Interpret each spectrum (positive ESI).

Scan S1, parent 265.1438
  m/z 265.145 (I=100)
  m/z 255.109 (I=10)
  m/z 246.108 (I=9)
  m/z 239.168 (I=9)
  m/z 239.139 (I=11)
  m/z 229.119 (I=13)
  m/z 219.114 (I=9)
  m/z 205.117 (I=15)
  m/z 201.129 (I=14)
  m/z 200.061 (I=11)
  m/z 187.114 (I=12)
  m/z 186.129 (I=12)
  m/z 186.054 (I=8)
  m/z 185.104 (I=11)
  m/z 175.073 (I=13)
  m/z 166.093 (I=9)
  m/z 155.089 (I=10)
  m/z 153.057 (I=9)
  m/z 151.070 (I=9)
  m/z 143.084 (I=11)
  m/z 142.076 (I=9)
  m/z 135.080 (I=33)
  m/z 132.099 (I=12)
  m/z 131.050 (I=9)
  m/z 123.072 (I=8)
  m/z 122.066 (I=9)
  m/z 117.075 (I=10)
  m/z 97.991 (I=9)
No confident formula. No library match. Retention 1.7 min.

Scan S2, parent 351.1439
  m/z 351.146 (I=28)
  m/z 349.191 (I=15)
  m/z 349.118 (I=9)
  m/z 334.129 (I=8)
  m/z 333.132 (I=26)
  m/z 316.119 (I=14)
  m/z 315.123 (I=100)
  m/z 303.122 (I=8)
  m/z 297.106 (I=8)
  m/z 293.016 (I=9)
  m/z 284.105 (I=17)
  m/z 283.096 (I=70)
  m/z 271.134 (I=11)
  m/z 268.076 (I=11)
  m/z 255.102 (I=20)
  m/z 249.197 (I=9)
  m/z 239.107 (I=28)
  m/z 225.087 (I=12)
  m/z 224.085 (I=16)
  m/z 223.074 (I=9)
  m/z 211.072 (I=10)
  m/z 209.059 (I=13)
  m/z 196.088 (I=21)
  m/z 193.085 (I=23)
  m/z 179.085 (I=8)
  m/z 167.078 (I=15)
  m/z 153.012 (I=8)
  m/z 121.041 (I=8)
Ion formula probably C18H23O7+. Retention 2.2 min.

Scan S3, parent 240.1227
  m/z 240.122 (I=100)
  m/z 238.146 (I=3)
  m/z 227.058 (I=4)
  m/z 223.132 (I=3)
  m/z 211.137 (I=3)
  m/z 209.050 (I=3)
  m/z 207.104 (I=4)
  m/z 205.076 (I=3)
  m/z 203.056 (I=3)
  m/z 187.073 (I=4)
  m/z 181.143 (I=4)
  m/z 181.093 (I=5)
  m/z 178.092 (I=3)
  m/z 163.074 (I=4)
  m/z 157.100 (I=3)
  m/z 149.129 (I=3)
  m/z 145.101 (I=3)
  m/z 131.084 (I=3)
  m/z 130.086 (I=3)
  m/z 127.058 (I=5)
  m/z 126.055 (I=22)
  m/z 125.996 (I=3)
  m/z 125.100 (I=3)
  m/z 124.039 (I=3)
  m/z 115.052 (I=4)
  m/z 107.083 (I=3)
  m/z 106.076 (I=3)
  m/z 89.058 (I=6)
Ion formula probably C12H18NO4+. Retention 2.2 min.
